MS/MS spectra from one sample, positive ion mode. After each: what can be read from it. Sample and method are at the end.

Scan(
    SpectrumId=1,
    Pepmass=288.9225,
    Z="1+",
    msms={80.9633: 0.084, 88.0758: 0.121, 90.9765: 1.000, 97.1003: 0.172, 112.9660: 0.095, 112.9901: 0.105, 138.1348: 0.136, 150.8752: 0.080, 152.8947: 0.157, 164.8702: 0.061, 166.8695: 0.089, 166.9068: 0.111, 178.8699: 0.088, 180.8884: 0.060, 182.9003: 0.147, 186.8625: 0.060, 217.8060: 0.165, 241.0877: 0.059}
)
By mass alone: 88.0758 C4H10NO+. No formula scored well. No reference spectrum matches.

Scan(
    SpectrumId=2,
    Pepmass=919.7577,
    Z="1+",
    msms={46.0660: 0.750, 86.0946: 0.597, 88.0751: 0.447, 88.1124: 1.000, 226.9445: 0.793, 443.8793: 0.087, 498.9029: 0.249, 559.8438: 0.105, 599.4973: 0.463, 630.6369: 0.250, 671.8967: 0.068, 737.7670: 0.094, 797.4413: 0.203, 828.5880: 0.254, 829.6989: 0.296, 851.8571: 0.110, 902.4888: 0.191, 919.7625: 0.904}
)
By mass alone: 88.1124 C5H14N+, 88.0751 C4H10NO+, 46.0660 C2H8N+. No formula scored well. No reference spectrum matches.

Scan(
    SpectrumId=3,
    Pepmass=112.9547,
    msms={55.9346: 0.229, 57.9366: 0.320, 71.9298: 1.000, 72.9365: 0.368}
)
Likely inorganic or metal-containing ion. Estimated probability 0.80.

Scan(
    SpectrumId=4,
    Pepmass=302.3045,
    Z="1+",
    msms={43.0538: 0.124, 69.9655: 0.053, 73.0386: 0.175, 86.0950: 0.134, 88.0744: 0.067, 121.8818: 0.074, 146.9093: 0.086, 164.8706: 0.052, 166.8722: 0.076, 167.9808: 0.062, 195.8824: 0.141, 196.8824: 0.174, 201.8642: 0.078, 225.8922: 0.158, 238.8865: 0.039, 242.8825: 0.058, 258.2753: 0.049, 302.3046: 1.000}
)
Best ion formula, uncertain: C18H40NO2+.

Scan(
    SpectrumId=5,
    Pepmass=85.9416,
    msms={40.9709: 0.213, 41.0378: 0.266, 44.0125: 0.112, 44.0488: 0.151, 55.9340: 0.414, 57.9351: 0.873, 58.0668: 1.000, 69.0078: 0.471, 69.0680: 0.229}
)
No formula scored well. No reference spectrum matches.

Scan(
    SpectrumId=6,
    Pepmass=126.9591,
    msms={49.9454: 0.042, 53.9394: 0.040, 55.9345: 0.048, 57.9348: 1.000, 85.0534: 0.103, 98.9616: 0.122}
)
Likely inorganic or metal-containing ion. Estimated probability 0.80.

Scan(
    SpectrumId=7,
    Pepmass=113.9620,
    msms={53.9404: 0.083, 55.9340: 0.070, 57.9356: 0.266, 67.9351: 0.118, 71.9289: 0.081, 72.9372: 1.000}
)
Likely inorganic or metal-containing ion. Estimated probability 0.80.

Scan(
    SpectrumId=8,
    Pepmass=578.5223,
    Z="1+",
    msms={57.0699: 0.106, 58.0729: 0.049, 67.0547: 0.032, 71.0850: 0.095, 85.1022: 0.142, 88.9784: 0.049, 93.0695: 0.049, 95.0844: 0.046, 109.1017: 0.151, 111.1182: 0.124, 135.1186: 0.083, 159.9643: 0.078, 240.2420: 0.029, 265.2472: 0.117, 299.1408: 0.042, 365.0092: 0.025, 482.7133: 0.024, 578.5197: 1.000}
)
By mass alone: 109.1017 C8H13+, 93.0695 C7H9+, 85.1022 C6H13+, 71.0850 C5H11+, 67.0547 C5H7+, 57.0699 C4H9+. No formula scored well. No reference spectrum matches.

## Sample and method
Species: Homo sapiens
MS platform: 6545 Q-TOF LC/MS
Dataset: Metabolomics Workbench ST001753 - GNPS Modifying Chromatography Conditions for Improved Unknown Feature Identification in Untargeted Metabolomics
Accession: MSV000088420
